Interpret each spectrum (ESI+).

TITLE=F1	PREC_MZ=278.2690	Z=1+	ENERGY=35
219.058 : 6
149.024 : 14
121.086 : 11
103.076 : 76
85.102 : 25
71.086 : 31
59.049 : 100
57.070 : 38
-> Tentatively 1-[2-(2-methoxyethoxy)ethoxy]decane, CCCCCCCCCCOCCOCCOC or a related isomer (C15H32O3, [M+NH4]+). Class: Organooxygen compounds. RT 17.5 min.
Structure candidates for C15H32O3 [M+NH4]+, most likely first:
1-[2-(2-methoxyethoxy)ethoxy]decane, CCCCCCCCCCOCCOCCOC 0.52
2-(1-decoxypropan-2-yloxy)ethanol, CCCCCCCCCCOCC(C)OCCO 0.04
other 0.44
Annotated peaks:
57.070 C4H9+
59.049 C3H7O+
71.086 C5H11+
85.102 C6H13+
103.076 C5H11O2+
121.086 C5H13O3+

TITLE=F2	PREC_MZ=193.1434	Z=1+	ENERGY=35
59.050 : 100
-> Ion formula C9H21O4+; adduct and structure open. RT 17.5 min.
Structure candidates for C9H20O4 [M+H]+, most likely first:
2-[2-(2-hydroxypropoxy)propoxy]propan-1-ol, CC(O)COC(C)COC(C)CO 0.30
3-[3-(3-hydroxypropoxy)propoxy]propan-1-ol, OCCCOCCCOCCCO 0.12
CC(CO)OCCCOCCCO (in silico) 0.03
other 0.55
Annotated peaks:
59.050 C3H7O+

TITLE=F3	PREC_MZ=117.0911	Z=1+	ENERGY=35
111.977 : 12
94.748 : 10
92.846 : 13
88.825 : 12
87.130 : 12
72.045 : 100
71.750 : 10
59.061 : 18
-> C6H13O2+; most likely C6H12O2 as [M+H]+. No structure assigned. Some main peaks are unassigned, so the spectrum may be mixed. RT 17.6 min.

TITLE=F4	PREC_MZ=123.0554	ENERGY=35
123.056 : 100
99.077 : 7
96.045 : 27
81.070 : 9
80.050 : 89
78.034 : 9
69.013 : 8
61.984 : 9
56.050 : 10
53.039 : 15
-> Tentatively Nicotinamide, NC(=O)c1cccnc1 or a related isomer (C6H6N2O, [M+H]+). Class: Pyridines and derivatives. RT 17.6 min.
Structure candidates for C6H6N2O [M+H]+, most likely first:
Nicotinamide, NC(=O)c1cccnc1 0.45
Isonicotinamide, NC(=O)c1ccncc1 0.04
other 0.51
Annotated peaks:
53.039 C4H5+ (loss of C2H2N2O)
56.050 C3H6N+ (loss of C3HNO)
78.034 C5H4N+ (loss of CH3NO)
80.050 C5H6N+ (loss of HNCO)
96.045 C5H6NO+ (loss of HCN)
123.056 precursor

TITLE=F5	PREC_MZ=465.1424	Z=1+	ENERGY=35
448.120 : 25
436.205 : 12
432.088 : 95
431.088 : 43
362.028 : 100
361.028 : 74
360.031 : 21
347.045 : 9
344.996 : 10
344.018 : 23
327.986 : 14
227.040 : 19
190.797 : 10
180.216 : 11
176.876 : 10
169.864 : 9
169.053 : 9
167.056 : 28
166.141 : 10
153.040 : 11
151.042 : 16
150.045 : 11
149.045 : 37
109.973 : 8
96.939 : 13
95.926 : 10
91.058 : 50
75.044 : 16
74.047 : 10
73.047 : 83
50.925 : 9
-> Likely metal adduct ion. RT 17.6 min.

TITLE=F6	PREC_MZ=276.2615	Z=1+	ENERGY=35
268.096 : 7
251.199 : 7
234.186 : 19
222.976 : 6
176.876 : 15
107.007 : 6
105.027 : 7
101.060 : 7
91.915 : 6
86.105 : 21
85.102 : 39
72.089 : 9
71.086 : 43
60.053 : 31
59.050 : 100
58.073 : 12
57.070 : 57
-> C16H35O3+; most likely C16H34O3 as [M+H]+. No structure assigned. What was isolated is the M+1 isotope of that ion. RT 17.6 min.

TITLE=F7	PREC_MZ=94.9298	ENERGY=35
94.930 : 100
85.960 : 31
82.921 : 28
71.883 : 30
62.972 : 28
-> Likely inorganic or metal-containing ion. RT 17.7 min.

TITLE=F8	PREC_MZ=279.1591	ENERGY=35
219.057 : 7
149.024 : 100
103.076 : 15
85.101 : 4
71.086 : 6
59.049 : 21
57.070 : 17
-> C16H23O4+; most likely C16H22O4 as [M+H]+. No structure assigned. RT 17.7 min.
Structure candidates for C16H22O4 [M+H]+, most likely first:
Dibutyl phthalate, CCCCOC(=O)c1ccccc1C(=O)OCCCC 0.30
Octyl hydrogen phthalate, CCCCCCCCOC(=O)c1ccccc1C(=O)O 0.07
Diisobutyl phthalate, CC(C)COC(=O)c1ccccc1C(=O)OCC(C)C 0.07
other 0.56
Annotated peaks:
57.070 C4H9+
59.049 C3H7O+
71.086 C5H11+
85.101 C6H13+
103.076 C5H11O2+
149.024 C8H5O3+

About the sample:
Source: Vibrio cholerae
Acquired on: Thermo Fusion Orbitrap
Genotype: wild type
Material: bacterial cells
Method: hilic pos
Strain: N16961 background
This injection: sample source: Bacterial origin
Project: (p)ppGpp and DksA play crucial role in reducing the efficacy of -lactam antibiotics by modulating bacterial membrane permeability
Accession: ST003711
